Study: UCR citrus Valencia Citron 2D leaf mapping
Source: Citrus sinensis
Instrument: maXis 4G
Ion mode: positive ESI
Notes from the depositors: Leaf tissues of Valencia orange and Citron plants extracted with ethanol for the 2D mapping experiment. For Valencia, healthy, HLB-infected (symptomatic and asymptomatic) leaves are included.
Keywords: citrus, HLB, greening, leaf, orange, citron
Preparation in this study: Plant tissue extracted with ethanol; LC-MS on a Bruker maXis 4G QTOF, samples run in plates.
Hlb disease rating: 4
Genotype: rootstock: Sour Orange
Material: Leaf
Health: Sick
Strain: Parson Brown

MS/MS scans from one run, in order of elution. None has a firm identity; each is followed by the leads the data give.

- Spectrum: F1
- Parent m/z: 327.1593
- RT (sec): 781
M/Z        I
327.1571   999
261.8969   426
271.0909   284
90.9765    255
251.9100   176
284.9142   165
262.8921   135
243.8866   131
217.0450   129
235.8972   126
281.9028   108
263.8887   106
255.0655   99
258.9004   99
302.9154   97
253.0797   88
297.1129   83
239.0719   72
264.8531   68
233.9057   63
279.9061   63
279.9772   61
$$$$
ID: Ion formula probably C20H23O4+. A better scan would help confirm this. Some main peaks are unassigned, so the spectrum may be mixed.

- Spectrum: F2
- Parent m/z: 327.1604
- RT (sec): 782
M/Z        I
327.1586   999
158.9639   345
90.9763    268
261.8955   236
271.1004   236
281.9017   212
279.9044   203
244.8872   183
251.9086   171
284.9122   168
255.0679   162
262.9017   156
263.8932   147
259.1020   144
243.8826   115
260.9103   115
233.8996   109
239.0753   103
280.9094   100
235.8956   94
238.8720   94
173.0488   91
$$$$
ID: Ion formula probably C20H23O4+. A better scan would help confirm this. Some main peaks are unassigned, so the spectrum may be mixed.

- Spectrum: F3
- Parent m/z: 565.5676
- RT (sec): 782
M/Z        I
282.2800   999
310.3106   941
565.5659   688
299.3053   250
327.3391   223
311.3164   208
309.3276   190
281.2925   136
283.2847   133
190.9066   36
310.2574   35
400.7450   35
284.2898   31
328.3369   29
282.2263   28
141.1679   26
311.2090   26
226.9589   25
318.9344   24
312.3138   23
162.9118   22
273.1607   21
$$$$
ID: Likely N-[2-(hexadecanoylamino)ethyl]octadecanamide, CCCCCCCCCCCCCCCCCC(=O)NCCNC(=O)CCCCCCCCCCCCCCC or a close isomer (C36H72N2O2, [M+H]+). Confidence 0.72.
Chance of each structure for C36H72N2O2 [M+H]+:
N-[2-(hexadecanoylamino)ethyl]octadecanamide, CCCCCCCCCCCCCCCCCC(=O)NCCNC(=O)CCCCCCCCCCCCCCC (0.72)
other (0.28)
Peaks:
281.2925 C18H37N2+
282.2800 C18H36NO+
299.3053 C18H39N2O+
309.3276 C20H41N2+
310.3106 C20H40NO+
327.3391 C20H43N2O+
565.5659 precursor

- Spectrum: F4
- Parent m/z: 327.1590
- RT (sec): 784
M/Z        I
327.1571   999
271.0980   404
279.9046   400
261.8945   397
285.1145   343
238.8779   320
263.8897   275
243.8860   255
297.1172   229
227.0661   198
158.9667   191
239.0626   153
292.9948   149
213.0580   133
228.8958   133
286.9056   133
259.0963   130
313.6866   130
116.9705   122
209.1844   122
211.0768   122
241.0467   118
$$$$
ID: Ion formula probably C20H23O4+. Some main peaks are unassigned, so the spectrum may be mixed.

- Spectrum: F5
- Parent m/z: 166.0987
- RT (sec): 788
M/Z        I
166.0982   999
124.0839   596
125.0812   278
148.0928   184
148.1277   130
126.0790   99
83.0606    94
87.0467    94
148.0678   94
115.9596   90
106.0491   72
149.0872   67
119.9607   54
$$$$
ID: Ion formula probably C8H12N3O+. A better scan would help confirm this.

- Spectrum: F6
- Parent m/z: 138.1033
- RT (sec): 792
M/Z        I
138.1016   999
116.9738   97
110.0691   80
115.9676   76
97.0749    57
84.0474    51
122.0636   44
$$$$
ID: Ion formula C7H12N3+; adduct and structure open. A better scan would help confirm this.

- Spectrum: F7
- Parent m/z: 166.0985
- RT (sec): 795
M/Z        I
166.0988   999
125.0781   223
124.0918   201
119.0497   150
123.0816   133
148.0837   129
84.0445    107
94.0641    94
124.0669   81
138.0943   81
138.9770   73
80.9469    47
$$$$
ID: Ion formula C8H12N3O+; adduct and structure open. A better scan would help confirm this.

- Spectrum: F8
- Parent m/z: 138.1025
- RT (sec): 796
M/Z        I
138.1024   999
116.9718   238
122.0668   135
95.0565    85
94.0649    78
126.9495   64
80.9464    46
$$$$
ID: Ion formula probably C7H12N3+.
